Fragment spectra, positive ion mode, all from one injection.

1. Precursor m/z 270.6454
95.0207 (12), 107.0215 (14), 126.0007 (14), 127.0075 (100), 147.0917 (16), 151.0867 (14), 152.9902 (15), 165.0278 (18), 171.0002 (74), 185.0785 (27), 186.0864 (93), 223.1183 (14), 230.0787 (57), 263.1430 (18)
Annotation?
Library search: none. No formula scored well. Retention time: 210 s.

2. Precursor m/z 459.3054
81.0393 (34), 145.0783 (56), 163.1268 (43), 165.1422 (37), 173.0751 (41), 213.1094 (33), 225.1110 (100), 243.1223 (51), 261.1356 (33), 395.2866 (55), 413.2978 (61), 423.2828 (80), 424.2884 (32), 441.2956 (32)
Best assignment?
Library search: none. No formula scored well. Losses from the precursor: H2O to 441.2956, 2 H2O to 423.2828, CH2O2 to 413.2978, CH2O2 + H2O to 395.2866. Retention time: 266 s.

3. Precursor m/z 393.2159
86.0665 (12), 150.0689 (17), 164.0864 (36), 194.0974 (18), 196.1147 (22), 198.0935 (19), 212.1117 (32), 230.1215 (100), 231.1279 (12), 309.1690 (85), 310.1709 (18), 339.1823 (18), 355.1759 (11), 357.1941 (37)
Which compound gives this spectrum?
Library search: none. No formula scored well. Losses from the precursor: 2 H2O to 357.1941, 3 H2O to 339.1823. Retention time: 59 s.

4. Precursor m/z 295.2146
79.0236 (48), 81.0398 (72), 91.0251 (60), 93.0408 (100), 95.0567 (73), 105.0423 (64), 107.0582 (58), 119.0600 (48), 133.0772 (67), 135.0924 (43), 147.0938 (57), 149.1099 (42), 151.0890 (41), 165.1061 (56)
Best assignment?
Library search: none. No formula scored well. By mass alone: 119.0600 C7H7N2+. Retention time: 276 s.

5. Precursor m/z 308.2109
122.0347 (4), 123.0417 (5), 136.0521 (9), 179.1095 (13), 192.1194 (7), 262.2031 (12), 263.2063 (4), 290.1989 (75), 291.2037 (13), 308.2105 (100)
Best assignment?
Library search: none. Candidate ion formulas, none certain: C13H31N3O3P+ (score 0.08, explains 43%). Losses from the precursor: H2O to 290.1989. Retention time: 212 s.

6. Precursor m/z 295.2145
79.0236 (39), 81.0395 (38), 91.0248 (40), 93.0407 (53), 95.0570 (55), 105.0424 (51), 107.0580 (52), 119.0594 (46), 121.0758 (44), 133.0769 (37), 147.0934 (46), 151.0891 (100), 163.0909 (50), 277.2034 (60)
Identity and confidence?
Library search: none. No formula scored well. Losses from the precursor: H2O to 277.2034. By mass alone: 121.0758 C7H9N2+. Retention time: 229 s.

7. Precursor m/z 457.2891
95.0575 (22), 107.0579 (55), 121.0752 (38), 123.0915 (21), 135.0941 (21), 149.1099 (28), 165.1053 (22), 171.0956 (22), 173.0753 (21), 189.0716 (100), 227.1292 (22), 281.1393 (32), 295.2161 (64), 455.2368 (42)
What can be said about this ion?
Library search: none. No formula scored well. By mass alone: 123.0915 C7H11N2+, 121.0752 C7H9N2+. Retention time: 238 s.

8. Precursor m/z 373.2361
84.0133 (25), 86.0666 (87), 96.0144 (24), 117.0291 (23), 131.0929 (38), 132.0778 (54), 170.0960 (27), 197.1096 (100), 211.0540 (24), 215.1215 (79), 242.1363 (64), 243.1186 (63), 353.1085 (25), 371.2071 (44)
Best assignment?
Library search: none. No formula scored well. By mass alone: 170.0960 C12H12N+. Retention time: 167 s.

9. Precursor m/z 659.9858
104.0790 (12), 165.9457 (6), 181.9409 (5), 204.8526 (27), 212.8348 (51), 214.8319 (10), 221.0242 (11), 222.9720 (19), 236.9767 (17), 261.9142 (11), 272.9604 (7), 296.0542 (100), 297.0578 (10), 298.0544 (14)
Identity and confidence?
Reads as inorganic or metal-containing ion. Retention time: 16 s.

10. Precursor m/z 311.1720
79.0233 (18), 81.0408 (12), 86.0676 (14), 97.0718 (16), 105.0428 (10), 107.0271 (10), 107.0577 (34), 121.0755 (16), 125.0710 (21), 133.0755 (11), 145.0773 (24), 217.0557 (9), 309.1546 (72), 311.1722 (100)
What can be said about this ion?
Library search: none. No formula scored well. By mass alone: 133.0755 C8H9N2+, 125.0710 C6H9N2O+, 121.0755 C7H9N2+. Retention time: 188 s.

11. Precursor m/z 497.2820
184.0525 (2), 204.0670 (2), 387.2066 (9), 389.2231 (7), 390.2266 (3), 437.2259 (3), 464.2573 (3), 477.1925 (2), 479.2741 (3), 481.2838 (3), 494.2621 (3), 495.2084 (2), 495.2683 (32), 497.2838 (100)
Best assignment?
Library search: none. Candidate ion formulas, none certain: C20H41N4O10+ (score 0.14, explains 56%). Retention time: 259 s.

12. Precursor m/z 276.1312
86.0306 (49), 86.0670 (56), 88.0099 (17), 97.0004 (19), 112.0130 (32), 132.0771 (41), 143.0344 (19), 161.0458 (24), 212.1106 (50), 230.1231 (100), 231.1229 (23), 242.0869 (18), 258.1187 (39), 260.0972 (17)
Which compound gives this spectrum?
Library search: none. No formula scored well. Retention time: 26 s.

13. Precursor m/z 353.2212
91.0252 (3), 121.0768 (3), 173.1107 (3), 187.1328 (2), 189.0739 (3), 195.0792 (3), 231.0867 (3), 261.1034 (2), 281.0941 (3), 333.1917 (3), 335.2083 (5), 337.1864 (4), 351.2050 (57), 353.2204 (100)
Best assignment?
Tentative composition C20H30N2NaO2+. A better scan would help confirm this. Retention time: 232 s.

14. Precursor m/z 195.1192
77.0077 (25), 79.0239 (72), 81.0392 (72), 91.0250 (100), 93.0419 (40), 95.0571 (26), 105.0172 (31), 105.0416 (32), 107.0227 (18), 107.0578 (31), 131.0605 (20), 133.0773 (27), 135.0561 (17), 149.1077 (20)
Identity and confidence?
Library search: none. No formula scored well. Retention time: 229 s.

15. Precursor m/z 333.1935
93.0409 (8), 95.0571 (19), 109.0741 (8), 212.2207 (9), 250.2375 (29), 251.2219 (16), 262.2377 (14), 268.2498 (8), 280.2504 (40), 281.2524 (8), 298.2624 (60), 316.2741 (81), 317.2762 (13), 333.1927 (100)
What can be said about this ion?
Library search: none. No formula scored well. Retention time: 263 s.

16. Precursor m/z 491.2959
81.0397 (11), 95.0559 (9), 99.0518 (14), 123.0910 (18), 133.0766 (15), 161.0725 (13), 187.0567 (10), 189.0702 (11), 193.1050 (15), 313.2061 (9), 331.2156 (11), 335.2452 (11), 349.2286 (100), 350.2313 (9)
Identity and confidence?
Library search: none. No formula scored well. By mass alone: 123.0910 C7H11N2+. Retention time: 246 s.

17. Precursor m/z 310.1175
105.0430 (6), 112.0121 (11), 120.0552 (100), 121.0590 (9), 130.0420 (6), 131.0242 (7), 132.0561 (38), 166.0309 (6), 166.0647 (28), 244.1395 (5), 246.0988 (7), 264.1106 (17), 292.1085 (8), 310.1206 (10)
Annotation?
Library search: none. No formula scored well. Losses from the precursor: CH2O2 to 264.1106. By mass alone: 120.0552 C6H6N3+. Retention time: 34 s.

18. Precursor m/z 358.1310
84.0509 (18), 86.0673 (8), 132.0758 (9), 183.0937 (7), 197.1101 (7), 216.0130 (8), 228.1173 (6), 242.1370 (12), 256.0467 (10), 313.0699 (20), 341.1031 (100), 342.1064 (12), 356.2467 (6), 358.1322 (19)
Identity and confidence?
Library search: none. Candidate ion formulas, none certain: C17H20ClF3N3+ (score 0.10, explains 47%). Losses from the precursor: NH3 to 341.1031. Retention time: 151 s.

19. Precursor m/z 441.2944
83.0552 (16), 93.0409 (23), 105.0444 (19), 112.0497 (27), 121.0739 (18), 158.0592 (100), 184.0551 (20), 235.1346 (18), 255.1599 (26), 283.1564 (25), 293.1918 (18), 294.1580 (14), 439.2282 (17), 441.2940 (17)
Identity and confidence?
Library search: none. No formula scored well. By mass alone: 112.0497 C4H6N3O+, 105.0444 C6H5N2+. Retention time: 215 s.

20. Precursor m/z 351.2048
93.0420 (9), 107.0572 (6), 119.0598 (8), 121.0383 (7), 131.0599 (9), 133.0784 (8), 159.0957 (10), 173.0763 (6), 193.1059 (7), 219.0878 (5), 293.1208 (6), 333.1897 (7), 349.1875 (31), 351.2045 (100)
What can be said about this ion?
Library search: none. No formula scored well. By mass alone: 131.0599 C8H7N2+, 119.0598 C7H7N2+. Retention time: 219 s.

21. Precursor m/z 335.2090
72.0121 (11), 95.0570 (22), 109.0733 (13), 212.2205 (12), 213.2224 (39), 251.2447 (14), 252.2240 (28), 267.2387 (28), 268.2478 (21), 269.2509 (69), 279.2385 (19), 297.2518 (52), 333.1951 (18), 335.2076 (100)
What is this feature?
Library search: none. No formula scored well. Retention time: 267 s.

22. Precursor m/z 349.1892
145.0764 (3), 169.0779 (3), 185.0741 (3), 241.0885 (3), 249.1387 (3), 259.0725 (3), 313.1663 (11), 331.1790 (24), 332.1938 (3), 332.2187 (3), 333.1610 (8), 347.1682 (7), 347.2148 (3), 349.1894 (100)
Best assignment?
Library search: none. No formula scored well. Losses from the precursor: H2O to 331.1790, 2 H2O to 313.1663. By mass alone: 145.0764 C9H9N2+. Retention time: 256 s.

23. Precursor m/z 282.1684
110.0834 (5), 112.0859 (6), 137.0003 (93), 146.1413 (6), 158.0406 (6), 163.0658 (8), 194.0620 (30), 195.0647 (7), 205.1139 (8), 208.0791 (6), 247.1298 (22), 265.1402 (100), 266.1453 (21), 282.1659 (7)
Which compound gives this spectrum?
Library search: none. Candidate ion formulas, none certain: C13H25NNaO4+ (score 0.23, explains 41%). Losses from the precursor: NH3 to 265.1402, H2O + NH3 to 247.1298. Retention time: 102 s.

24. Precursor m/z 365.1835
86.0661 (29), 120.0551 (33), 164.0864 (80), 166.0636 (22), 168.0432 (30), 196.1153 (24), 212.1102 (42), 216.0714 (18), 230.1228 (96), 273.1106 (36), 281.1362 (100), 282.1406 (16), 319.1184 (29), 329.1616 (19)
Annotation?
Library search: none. No formula scored well. Losses from the precursor: 2 H2O to 329.1616. By mass alone: 120.0551 C6H6N3+. Retention time: 32 s.

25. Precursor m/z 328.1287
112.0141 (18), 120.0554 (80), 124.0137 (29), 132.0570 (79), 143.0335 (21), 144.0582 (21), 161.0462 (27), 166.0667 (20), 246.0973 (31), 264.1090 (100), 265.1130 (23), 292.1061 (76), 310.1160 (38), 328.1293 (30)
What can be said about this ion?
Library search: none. No formula scored well. Losses from the precursor: 2 H2O to 292.1061. By mass alone: 120.0554 C6H6N3+. Retention time: 39 s.

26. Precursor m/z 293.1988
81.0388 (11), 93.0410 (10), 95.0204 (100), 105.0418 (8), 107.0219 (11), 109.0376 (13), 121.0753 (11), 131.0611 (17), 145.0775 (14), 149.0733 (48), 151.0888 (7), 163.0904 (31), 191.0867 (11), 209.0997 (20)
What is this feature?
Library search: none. No formula scored well. By mass alone: 121.0753 C7H9N2+. Retention time: 270 s.

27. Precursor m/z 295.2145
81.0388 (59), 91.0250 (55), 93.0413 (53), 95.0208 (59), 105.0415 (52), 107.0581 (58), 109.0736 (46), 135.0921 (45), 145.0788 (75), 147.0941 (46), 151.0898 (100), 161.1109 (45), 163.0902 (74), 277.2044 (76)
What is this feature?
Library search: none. No formula scored well. Losses from the precursor: H2O to 277.2044. By mass alone: 135.0921 C8H11N2+. Retention time: 252 s.

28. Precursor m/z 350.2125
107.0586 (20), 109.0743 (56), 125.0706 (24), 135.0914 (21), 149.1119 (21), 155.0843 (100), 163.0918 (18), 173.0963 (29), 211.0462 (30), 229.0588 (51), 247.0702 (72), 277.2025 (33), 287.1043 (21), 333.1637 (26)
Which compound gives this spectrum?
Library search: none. No formula scored well. By mass alone: 135.0914 C8H11N2+. Retention time: 231 s.

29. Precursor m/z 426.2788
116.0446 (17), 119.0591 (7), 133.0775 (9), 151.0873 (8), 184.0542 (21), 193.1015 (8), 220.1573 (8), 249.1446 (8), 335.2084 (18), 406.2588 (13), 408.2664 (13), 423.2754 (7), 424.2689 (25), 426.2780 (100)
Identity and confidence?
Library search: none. No formula scored well. Losses from the precursor: H2O to 408.2664. Retention time: 218 s.

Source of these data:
Organism or sample type: Ramaria leptoformosa
MS platform: impact HD
Setting: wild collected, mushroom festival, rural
Extract: methanol
Material: mushroom fruiting body tissue
Data set: Mount Pisgah Mushrooms 2019 Samples
MassIVE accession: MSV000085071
